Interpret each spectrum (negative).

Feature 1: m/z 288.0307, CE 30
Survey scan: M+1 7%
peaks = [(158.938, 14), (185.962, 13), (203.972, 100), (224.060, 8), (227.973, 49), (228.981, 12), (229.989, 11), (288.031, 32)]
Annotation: Likely inorganic or metal-containing ion. Estimated probability 0.80. It comes off at 10.1 min.

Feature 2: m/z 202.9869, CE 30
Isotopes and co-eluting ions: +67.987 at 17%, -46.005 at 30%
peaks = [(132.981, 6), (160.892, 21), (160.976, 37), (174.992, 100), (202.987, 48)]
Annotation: Mass differences fit CO to 174.992, C2H2O to 160.976. Candidate ion formulas, none certain: C6H4ClN2O4- (score 0.63, explains 67%). If C6H4ClN2O4-: peaks explained: 174.992 C5H4ClN2O3-, 160.976 C4H2ClN2O3-, 132.981 C3H2ClN2O2-. It comes off at 10.1 min.

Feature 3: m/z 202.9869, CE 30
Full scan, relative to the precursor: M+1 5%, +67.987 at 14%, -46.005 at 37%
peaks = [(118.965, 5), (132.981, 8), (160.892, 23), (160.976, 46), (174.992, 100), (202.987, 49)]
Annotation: Mass differences fit CO to 174.992, C2H2O to 160.976. Candidate ion formulas, none certain: C5H4N2O5P- (score 0.51, explains 68%). If C5H4N2O5P-: fragment formulas: 174.992 C4H4N2O4P-, 160.976 C3H2N2O4P-, 132.981 C2H2N2O3P-. It comes off at 9.9 min.

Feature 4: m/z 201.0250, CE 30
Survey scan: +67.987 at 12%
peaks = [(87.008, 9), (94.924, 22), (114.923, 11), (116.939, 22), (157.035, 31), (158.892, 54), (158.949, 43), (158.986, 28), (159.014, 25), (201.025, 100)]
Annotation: Likely inorganic or metal-containing ion. Estimated probability 0.80. It comes off at 10.1 min.

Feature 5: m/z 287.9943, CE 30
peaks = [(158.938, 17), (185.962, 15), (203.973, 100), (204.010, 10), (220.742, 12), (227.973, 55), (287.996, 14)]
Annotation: Likely inorganic or metal-containing ion. Estimated probability 0.80. It comes off at 10.0 min.

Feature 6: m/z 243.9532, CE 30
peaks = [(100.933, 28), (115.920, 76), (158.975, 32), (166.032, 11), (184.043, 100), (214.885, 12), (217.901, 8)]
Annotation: Likely inorganic or metal-containing ion. Estimated probability 0.80. The spectrum may be mixed. It comes off at 10.1 min.

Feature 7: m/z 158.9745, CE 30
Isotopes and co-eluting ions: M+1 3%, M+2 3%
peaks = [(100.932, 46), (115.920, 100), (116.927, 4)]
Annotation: Likely inorganic or metal-containing ion. Estimated probability 0.80. It comes off at 10.1 min.

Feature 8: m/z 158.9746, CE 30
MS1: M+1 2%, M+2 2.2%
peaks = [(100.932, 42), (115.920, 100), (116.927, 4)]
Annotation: Likely inorganic or metal-containing ion. Estimated probability 0.80. It comes off at 10.0 min.

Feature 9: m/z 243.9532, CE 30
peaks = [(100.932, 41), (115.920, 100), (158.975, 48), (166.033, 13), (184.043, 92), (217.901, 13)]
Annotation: Likely inorganic or metal-containing ion. Estimated probability 0.80. The spectrum may be mixed. It comes off at 9.9 min.

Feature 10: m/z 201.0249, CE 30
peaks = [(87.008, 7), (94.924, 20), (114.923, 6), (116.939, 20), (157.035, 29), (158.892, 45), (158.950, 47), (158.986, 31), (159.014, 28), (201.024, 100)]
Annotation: Likely inorganic or metal-containing ion. Estimated probability 0.80. It comes off at 10.0 min.

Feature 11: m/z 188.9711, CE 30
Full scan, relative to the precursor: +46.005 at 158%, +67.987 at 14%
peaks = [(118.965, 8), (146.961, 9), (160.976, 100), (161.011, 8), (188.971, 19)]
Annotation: Likely inorganic or metal-containing ion. Estimated probability 0.80. It comes off at 10.0 min.

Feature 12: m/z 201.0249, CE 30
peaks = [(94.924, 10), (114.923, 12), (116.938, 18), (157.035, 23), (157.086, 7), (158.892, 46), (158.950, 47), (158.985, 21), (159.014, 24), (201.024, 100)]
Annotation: Likely inorganic or metal-containing ion. Estimated probability 0.80. It comes off at 10.1 min.

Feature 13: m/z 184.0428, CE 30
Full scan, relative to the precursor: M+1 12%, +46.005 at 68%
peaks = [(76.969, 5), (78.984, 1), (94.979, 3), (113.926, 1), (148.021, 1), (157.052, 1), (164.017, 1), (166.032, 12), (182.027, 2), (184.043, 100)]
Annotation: Mass differences fit H2O to 166.032. It comes off at 10.1 min.

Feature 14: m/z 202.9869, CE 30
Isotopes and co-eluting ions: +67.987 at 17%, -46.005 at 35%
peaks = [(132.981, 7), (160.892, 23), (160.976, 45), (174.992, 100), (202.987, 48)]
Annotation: Mass differences fit CO to 174.992, C2H2O to 160.976. Candidate ion formulas, none certain: C6H4ClN2O4- (score 0.61, explains 65%). If C6H4ClN2O4-: fragments: 174.992 C5H4ClN2O3-, 160.976 C4H2ClN2O3-, 132.981 C3H2ClN2O2-. It comes off at 10.1 min.

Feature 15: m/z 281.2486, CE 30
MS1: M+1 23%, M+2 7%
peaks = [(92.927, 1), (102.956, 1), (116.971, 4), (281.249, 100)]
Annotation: Likely inorganic or metal-containing ion. A better scan would help confirm this. Estimated probability 0.78. It comes off at 10.0 min.

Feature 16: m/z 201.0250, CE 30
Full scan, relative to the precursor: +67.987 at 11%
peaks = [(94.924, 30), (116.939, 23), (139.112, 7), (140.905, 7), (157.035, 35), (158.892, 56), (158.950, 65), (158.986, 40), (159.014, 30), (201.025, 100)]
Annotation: Likely inorganic or metal-containing ion. Estimated probability 0.80. It comes off at 10.0 min.

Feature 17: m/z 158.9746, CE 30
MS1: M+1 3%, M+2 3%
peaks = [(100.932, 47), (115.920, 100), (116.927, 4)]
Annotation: Likely inorganic or metal-containing ion. Estimated probability 0.80. It comes off at 9.9 min.

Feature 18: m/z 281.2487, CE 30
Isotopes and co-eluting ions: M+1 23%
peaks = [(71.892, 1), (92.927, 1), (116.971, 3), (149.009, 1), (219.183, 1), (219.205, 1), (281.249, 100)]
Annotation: Likely inorganic or metal-containing ion. A better scan would help confirm this. Estimated probability 0.78. It comes off at 9.9 min.

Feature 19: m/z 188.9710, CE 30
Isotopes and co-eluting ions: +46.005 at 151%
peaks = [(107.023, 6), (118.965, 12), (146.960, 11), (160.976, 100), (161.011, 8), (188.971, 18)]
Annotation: Likely inorganic or metal-containing ion. Estimated probability 0.80. It comes off at 10.1 min.

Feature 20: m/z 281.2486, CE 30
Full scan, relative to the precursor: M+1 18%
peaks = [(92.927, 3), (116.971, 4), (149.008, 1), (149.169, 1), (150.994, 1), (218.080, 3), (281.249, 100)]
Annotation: Likely inorganic or metal-containing ion. A better scan would help confirm this. Estimated probability 0.78. It comes off at 10.1 min.

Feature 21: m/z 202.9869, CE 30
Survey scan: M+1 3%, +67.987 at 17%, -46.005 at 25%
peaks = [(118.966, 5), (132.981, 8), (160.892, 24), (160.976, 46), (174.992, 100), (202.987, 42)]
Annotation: Mass differences fit CO to 174.992, C2H2O to 160.976. Candidate ion formulas, none certain: C6H4ClN2O4- (score 0.41, explains 68%). It comes off at 10.1 min.

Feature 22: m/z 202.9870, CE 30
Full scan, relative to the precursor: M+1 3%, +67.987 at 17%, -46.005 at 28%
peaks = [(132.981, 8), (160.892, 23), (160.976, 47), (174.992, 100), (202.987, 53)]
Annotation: Mass differences fit CO to 174.992, C2H2O to 160.976. Candidate ion formulas, none certain: C5H4N2O5P- (score 0.43, explains 70%). It comes off at 10.0 min.

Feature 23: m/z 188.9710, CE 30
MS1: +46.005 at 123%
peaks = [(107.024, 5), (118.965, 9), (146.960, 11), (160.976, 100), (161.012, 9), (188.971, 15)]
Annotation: Likely inorganic or metal-containing ion. Estimated probability 0.80. It comes off at 10.1 min.

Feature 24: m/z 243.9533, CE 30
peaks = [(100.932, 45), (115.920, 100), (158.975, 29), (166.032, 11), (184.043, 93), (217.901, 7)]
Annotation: Likely inorganic or metal-containing ion. Estimated probability 0.80. The spectrum may be mixed. It comes off at 10.0 min.

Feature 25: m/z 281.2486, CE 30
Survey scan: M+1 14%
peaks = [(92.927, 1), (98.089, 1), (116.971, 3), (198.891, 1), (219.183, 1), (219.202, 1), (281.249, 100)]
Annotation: Likely inorganic or metal-containing ion. Estimated probability 0.80. It comes off at 10.1 min.

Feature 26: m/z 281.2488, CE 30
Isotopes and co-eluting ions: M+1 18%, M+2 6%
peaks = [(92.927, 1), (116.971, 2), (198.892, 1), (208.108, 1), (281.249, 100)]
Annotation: Best ion formula, uncertain: C18H33O2-. It comes off at 10.0 min.

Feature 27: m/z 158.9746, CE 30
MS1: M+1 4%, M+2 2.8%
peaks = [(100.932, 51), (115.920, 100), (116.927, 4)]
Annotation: Likely inorganic or metal-containing ion. Estimated probability 0.80. It comes off at 10.1 min.

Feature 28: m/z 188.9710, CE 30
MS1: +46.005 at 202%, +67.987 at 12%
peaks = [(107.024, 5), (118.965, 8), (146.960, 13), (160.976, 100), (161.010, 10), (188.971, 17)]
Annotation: Likely inorganic or metal-containing ion. Estimated probability 0.80. It comes off at 10.1 min.

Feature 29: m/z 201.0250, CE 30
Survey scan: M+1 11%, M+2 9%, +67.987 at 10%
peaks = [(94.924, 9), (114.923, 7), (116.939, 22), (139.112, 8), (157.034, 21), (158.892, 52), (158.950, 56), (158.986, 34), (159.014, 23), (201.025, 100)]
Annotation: Likely inorganic or metal-containing ion. Estimated probability 0.80. It comes off at 10.0 min.

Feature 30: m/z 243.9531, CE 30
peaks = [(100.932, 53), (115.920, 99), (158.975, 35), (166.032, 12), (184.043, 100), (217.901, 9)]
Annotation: Likely inorganic or metal-containing ion. Estimated probability 0.80. The spectrum may be mixed. It comes off at 10.1 min.

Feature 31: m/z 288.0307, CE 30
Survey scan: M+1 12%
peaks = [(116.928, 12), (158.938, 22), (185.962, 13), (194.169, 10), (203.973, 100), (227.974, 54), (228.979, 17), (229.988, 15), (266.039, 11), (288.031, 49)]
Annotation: Likely inorganic or metal-containing ion. Estimated probability 0.80. It comes off at 10.1 min.

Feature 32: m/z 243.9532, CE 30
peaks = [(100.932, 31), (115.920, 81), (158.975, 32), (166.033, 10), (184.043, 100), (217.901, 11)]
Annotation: Likely inorganic or metal-containing ion. Estimated probability 0.80. The spectrum may be mixed. It comes off at 10.0 min.

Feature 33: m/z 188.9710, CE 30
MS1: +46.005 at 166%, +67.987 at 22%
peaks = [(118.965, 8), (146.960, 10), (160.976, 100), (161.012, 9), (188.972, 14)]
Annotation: Likely inorganic or metal-containing ion. Estimated probability 0.80. It comes off at 10.0 min.

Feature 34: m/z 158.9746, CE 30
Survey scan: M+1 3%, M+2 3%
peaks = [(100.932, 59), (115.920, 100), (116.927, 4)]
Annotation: Likely inorganic or metal-containing ion. Estimated probability 0.80. It comes off at 10.0 min.

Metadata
Species: Homo sapiens
Acquired on: Thermo Q Exactive HF hybrid Orbitrap
Time: 12 days
Method: reversed phase C18, negative mode
Material: iPSC-derived cardiomyocytes
Treatment: fatty acid supplementation
Genotype: HADHA mutant
Mass range: lowmz
Title: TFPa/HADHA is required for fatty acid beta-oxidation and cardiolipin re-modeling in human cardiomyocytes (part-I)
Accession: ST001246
